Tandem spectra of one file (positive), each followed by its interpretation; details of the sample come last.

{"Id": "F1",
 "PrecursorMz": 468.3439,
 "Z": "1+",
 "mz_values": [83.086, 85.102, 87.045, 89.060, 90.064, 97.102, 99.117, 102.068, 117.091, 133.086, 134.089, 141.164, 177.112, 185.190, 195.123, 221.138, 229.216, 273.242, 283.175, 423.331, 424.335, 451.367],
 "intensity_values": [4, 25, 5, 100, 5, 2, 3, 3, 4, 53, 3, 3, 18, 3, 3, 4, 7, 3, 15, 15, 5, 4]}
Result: Fragments with one fitting formula: 133.086 C6H13O3+, 89.060 C4H9O2+, 87.045 C4H7O2+, 85.102 C6H13+. Often a marker: 133.086 (polyethylene glycol unit), 89.060 (polyethylene glycol unit); isomers are possible. Formula candidates: C23H51NO6P+, score 0.38. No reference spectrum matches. It comes off at 5.5 min.

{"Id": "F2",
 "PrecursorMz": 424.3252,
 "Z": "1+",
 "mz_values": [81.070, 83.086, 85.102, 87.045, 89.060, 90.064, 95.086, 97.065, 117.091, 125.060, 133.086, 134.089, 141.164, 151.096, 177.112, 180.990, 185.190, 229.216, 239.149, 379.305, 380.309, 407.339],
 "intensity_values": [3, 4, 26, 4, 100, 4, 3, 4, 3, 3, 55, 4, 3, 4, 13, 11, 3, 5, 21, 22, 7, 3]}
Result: Tentative composition C21H46NO7+. It comes off at 5.5 min.
Fragment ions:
m/z 379.305 C20H43O6+ (CH3NO lost)
m/z 239.149 C10H23O6+
m/z 229.216 C14H29O2+
m/z 177.112 C8H17O4+
m/z 151.096 C6H15O4+
m/z 133.086 C6H13O3+
m/z 89.060 C4H9O2+
m/z 85.102 C6H13+
m/z 83.086 C6H11+
Structure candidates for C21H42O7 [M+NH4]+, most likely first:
CCCCCCCCCCOCCOCCOCCOCCOCCOC=O (in silico): 0.13
none of these: 0.87

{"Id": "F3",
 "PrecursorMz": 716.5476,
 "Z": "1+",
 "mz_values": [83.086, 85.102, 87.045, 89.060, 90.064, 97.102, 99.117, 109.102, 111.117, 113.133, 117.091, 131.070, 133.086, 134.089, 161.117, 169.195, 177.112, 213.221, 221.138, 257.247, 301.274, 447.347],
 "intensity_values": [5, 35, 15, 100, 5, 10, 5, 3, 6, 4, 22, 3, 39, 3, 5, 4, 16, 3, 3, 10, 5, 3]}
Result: [M+NH4]+ of C36H74O12; a weak lead is CCCCCCCCCCCCCCOCCOCCOCCOCCOCCOCCOCCOCCOCCOCCOCCO or something close to it. Class: Organooxygen compounds. It comes off at 5.6 min.
Fragment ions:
m/z 301.274 C18H37O3+
m/z 257.247 C16H33O2+
m/z 177.112 C8H17O4+
m/z 161.117 C8H17O3+
m/z 133.086 C6H13O3+
m/z 117.091 C6H13O2+
m/z 111.117 C8H15+
m/z 99.117 C7H15+
m/z 97.102 C7H13+
m/z 89.060 C4H9O2+
m/z 87.045 C4H7O2+
m/z 85.102 C6H13+
m/z 83.086 C6H11+
Structure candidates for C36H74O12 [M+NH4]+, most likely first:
CCCCCCCCCCCCCCOCCOCCOCCOCCOCCOCCOCCOCCOCCOCCOCCO: 0.66
none of these: 0.34

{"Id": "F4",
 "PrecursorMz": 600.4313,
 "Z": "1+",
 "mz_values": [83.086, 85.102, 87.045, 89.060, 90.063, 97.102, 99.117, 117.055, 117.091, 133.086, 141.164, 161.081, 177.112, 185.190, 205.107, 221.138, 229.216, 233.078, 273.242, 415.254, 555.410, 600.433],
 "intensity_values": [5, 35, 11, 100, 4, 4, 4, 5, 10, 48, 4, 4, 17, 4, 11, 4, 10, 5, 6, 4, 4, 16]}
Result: Fragments with one fitting formula: 133.086 C6H13O3+, 117.091 C6H13O2+, 89.060 C4H9O2+, 87.045 C4H7O2+, 85.102 C6H13+. Often a marker: 133.086 (polyethylene glycol unit), 89.060 (polyethylene glycol unit); isomers are possible. Formula candidates: C29H62NO11+, score 0.44. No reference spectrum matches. It comes off at 5.4 min.

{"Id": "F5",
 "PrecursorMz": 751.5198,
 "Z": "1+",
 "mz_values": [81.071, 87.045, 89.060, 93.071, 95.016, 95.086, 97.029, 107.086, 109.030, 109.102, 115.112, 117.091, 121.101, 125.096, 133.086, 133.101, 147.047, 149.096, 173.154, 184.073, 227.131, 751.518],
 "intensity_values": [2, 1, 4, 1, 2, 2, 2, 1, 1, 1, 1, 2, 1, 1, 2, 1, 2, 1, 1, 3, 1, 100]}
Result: Fragments with one fitting formula: 173.154 C10H21O2+, 149.096 C10H13O+, 133.101 C10H13+, 133.086 C6H13O3+, 121.101 C9H13+, 117.091 C6H13O2+, 115.112 C7H15O+, 109.102 C8H13+, 107.086 C8H11+, 97.029 C5H5O2+, 95.086 C7H11+, 93.071 C7H9+, 89.060 C4H9O2+, 87.045 C4H7O2+, 81.071 C6H9+. Often a marker: 133.086 (polyethylene glycol unit), 89.060 (polyethylene glycol unit); isomers are possible. No formula scored well. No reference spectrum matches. It comes off at 5.6 min.

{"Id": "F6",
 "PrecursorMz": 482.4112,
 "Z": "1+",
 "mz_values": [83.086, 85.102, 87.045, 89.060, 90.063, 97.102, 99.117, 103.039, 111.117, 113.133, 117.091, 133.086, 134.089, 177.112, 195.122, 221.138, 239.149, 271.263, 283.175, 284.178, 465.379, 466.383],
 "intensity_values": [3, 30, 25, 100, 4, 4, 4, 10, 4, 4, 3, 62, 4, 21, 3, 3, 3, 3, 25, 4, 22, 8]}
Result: Fragments with one fitting formula: 133.086 C6H13O3+, 103.039 C4H7O3+, 89.060 C4H9O2+, 87.045 C4H7O2+, 85.102 C6H13+. Often a marker: 133.086 (polyethylene glycol unit), 89.060 (polyethylene glycol unit); isomers are possible. No formula scored well. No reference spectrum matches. It comes off at 5.5 min.

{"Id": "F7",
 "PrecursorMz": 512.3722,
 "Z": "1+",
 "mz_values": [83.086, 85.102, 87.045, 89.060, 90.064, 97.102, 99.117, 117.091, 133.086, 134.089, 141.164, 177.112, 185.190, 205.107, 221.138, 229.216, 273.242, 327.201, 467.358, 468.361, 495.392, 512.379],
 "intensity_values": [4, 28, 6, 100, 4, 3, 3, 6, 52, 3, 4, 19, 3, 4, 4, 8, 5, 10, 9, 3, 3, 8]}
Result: Fragments with one fitting formula: 133.086 C6H13O3+, 117.091 C6H13O2+, 89.060 C4H9O2+, 87.045 C4H7O2+, 85.102 C6H13+. Often a marker: 133.086 (polyethylene glycol unit), 89.060 (polyethylene glycol unit); isomers are possible. Formula candidates: C25H55NO7P+, score 0.08. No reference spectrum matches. It comes off at 5.4 min.

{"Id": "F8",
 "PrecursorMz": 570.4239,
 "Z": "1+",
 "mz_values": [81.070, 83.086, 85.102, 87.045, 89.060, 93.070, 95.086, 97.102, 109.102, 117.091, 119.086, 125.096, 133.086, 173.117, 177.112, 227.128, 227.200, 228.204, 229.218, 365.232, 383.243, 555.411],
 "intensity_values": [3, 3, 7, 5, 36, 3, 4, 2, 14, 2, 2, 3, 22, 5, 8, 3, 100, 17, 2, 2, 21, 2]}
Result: [M+NH4]+ of C28H56O10; a weak lead is CCCCCCCCCCCC(=O)OCCOCCOCCOCCOCCOCCOCCOCCO or something close to it. It comes off at 5.4 min.
Fragment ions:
m/z 227.200 C14H27O2+
m/z 177.112 C8H17O4+
m/z 173.117 C9H17O3+
m/z 133.086 C6H13O3+
m/z 109.102 C8H13+
m/z 89.060 C4H9O2+
m/z 87.045 C4H7O2+
m/z 85.102 C6H13+
Structure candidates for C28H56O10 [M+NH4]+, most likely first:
CCCCCCCCCCCC(=O)OCCOCCOCCOCCOCCOCCOCCOCCO: 0.51
none of these: 0.49

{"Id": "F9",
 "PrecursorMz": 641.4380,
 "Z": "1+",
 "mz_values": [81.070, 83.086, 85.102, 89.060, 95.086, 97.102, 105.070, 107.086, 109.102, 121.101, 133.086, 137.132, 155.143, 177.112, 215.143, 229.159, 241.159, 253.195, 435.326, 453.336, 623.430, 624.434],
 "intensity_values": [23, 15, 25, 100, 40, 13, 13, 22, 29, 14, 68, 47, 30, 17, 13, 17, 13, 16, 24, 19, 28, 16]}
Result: Fragments with one fitting formula: 155.143 C10H19O+, 137.132 C10H17+, 133.086 C6H13O3+, 121.101 C9H13+, 109.102 C8H13+, 107.086 C8H11+, 105.070 C8H9+, 97.102 C7H13+, 95.086 C7H11+, 89.060 C4H9O2+, 85.102 C6H13+, 83.086 C6H11+, 81.070 C6H9+. Often a marker: 133.086 (polyethylene glycol unit), 89.060 (polyethylene glycol unit); isomers are possible. No formula scored well. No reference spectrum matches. It comes off at 5.5 min.

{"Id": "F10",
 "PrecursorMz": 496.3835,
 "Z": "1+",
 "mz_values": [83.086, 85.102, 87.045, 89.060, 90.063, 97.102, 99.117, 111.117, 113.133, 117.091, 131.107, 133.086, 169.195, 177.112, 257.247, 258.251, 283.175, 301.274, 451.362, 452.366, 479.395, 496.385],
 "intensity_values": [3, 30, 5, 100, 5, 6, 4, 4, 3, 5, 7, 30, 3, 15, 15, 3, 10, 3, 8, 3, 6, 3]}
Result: C25H54NO8+; most likely C25H50O8 as [M+NH4]+. No structure assigned. Class: Carboxylic acids and derivatives. It comes off at 5.7 min.
Fragment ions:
m/z 496.385 C25H54NO8+ precursor
m/z 451.362 C24H51O7+ (CH3NO lost)
m/z 283.175 C12H27O7+
m/z 257.247 C16H33O2+
m/z 177.112 C8H17O4+
m/z 133.086 C6H13O3+
m/z 131.107 C7H15O2+
m/z 117.091 C6H13O2+
m/z 111.117 C8H15+
m/z 99.117 C7H15+
m/z 97.102 C7H13+
m/z 89.060 C4H9O2+
m/z 87.045 C4H7O2+
m/z 85.102 C6H13+
Structure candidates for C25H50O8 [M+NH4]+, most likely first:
CCCCCCCCCCCCOCCOCCOCCOCCOCCOCCOC=O (in silico): 0.16
none of these: 0.84

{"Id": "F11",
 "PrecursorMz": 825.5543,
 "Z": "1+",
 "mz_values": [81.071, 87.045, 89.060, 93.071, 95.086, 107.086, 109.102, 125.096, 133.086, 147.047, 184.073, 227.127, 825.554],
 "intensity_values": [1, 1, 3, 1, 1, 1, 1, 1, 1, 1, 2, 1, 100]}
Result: Fragments with one fitting formula: 133.086 C6H13O3+, 109.102 C8H13+, 107.086 C8H11+, 95.086 C7H11+, 93.071 C7H9+, 89.060 C4H9O2+, 87.045 C4H7O2+, 81.071 C6H9+. Often a marker: 133.086 (polyethylene glycol unit), 89.060 (polyethylene glycol unit); isomers are possible. No formula scored well. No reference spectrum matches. It comes off at 5.5 min.

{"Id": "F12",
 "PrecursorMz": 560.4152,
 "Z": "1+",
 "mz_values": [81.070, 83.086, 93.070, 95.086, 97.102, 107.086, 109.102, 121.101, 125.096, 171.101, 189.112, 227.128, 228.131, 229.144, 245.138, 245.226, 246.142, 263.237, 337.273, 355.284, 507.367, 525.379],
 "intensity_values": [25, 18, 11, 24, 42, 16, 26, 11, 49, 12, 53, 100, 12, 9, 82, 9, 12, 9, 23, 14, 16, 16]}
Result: Tentative composition C30H58NO8+. It comes off at 5.6 min.
Fragment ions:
m/z 525.379 C30H53O7+ (H2O + NH3 lost)
m/z 507.367 C30H51O6+ (2 H2O + NH3 lost)
m/z 355.284 C21H39O4+
m/z 337.273 C21H37O3+
m/z 263.237 C18H31O+
m/z 245.226 C18H29+
m/z 245.138 C12H21O5+
m/z 229.144 C12H21O4+
m/z 227.128 C12H19O4+
m/z 189.112 C9H17O4+
m/z 171.101 C9H15O3+
m/z 121.101 C9H13+
m/z 109.102 C8H13+
m/z 107.086 C8H11+
m/z 97.102 C7H13+
m/z 95.086 C7H11+
m/z 93.070 C7H9+
m/z 83.086 C6H11+
m/z 81.070 C6H9+

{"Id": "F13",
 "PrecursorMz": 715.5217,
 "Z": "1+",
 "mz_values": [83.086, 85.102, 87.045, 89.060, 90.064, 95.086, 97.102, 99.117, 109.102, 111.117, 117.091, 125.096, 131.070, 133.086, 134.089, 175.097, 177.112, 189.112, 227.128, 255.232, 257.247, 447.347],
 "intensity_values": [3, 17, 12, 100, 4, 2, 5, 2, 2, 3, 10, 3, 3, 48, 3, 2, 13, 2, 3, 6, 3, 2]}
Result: Ion formula C36H75O13+; adduct and structure open. Class: Organooxygen compounds. A better scan would help confirm this. It comes off at 5.5 min.
Fragment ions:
m/z 255.232 C16H31O2+
m/z 177.112 C8H17O4+
m/z 133.086 C6H13O3+
m/z 117.091 C6H13O2+
m/z 97.102 C7H13+
m/z 89.060 C4H9O2+
m/z 87.045 C4H7O2+
m/z 85.102 C6H13+

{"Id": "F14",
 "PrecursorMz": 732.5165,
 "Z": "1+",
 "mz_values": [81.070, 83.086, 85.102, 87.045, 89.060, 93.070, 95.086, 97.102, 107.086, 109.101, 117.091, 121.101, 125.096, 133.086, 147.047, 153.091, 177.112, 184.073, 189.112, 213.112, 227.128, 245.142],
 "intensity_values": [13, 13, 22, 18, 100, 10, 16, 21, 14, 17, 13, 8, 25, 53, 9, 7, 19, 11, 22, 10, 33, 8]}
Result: Formula candidates: C39H75NO9P+, score 0.79. The first would be C39H74NO9P as [M+H]+. Under C39H75NO9P+: fragments: 227.128 C12H19O4+, 213.112 C11H17O4+, 189.112 C9H17O4+, 184.073 C5H15NO4P+, 153.091 C9H13O2+, 121.101 C9H13+, 117.091 C6H13O2+, 109.101 C8H13+, 107.086 C8H11+, 97.102 C7H13+, 95.086 C7H11+, 93.070 C7H9+, 87.045 C4H7O2+, 85.102 C6H13+, 83.086 C6H11+, 81.070 C6H9+. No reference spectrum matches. It comes off at 5.4 min.

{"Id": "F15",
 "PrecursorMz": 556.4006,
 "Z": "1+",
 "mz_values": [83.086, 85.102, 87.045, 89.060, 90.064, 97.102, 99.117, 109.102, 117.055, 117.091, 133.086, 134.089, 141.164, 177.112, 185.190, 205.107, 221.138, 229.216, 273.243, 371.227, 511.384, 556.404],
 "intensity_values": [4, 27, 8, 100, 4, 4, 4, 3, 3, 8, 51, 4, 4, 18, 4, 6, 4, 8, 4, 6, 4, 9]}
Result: Fragments with one fitting formula: 133.086 C6H13O3+, 117.091 C6H13O2+, 89.060 C4H9O2+, 87.045 C4H7O2+, 85.102 C6H13+. Often a marker: 133.086 (polyethylene glycol unit), 89.060 (polyethylene glycol unit); isomers are possible. No formula scored well. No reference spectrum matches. It comes off at 5.4 min.

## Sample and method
Source given for the study: environmental samples
MS platform: Q-Exactive
Preparation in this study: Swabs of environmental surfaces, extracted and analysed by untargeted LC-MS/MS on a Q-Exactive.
Material: environmental swab
Setting: human habitat
Title: MS Human Habitat Group 2
Tags: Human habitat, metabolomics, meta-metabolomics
